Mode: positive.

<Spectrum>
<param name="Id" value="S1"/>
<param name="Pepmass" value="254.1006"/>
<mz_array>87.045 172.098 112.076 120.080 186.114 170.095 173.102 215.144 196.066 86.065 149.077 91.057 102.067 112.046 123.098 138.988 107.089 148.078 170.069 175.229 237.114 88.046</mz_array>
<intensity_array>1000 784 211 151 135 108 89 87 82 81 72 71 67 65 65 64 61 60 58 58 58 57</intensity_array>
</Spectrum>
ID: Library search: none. Ranked ion formulas (unconfirmed): C12H16NO5+ (52% of fragment height). By mass alone: 87.045 C4H7O2+. Retention time: 584 s.

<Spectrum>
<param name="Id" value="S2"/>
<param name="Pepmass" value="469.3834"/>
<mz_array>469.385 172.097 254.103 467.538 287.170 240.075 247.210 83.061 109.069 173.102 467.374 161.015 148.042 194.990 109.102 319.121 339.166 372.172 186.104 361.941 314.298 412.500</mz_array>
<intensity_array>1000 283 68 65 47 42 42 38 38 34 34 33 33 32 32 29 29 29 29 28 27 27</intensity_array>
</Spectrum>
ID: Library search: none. No confident formula. By mass alone: 109.102 C8H13+, 83.061 C4H7N2+. Retention time: 581 s.

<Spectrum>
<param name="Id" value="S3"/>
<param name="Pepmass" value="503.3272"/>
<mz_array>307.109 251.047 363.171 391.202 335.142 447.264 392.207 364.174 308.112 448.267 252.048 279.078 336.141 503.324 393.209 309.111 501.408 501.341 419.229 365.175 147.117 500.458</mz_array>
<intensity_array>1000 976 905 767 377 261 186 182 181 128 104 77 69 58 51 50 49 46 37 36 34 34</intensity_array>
<assignment>"C16H20O4P+" "" "C20H28O4P+" "C22H32O4P+" "C18H24O4P+" "C26H40O4P+" "" "" "" "" "" "C14H16O4P+" "" "precursor" "" "" "" "" "" "" "" ""</assignment>
</Spectrum>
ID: Tentatively bis(2,4-ditert-butylphenyl) ethyl phosphate, CCOP(=O)(Oc1ccc(C(C)(C)C)cc1C(C)(C)C)Oc1ccc(C(C)(C)C)cc1C(C)(C)C (C30H47O4P, [M+H]+). Retention time: 587 s.
Ranked candidates for C30H47O4P [M+H]+: bis(2,4-ditert-butylphenyl) ethyl phosphate, CCOP(=O)(Oc1ccc(C(C)(C)C)cc1C(C)(C)C)Oc1ccc(C(C)(C)C)cc1C(C)(C)C: 0.60; not listed: 0.40

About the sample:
Instrument: maXis
This injection: run type: blank; method: C18 reversed phase, positive mode, LC-MS/MS, maXis Impact
Study: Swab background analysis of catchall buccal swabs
